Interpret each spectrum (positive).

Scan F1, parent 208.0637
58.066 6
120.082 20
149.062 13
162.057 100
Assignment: Best ion formula, uncertain: C7H14NO4S+. RT = 3.6 min

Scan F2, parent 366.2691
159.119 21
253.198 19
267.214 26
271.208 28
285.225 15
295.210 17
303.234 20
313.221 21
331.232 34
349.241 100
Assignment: Losses from the precursor: NH3 to 349.241, H2O + NH3 to 331.232. RT = 5.4 min

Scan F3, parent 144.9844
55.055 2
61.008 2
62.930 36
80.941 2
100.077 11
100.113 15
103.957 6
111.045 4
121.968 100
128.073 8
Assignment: Likely inorganic or metal-containing ion. (p = 0.80). RT = 6.0 min

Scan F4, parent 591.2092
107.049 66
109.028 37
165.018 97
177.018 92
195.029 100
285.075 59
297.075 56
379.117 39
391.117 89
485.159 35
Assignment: By mass alone: 109.028 C6H5O2+, 107.049 C7H7O+. RT = 6.8 min

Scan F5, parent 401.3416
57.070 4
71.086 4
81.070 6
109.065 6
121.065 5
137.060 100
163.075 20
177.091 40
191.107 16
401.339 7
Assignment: Composition C27H45O2+; not identified further. This scan alone may not settle the call. (p = 0.98). RT = 9.0 min.
Peak formulas, by exact mass: 401.339 C27H45O2+ precursor | 191.107 C12H15O2+ | 177.091 C11H13O2+ | 163.075 C10H11O2+ | 137.060 C8H9O2+ | 121.065 C8H9O+ | 109.065 C7H9O+ | 81.070 C6H9+ | 57.070 C4H9+
Ranked candidates for C27H44O2 [M+H]+: CC(=CCCC1(C)CCc2cc(O)cc(C)c2O1)CCCC(C)CCCC(C)C, p=0.30 | other, p=0.70

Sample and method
Species: Mus musculus
Acquired on: Q Exactive
Data set: Undernourished Mouse Metabolomics Protein Restriction
Repository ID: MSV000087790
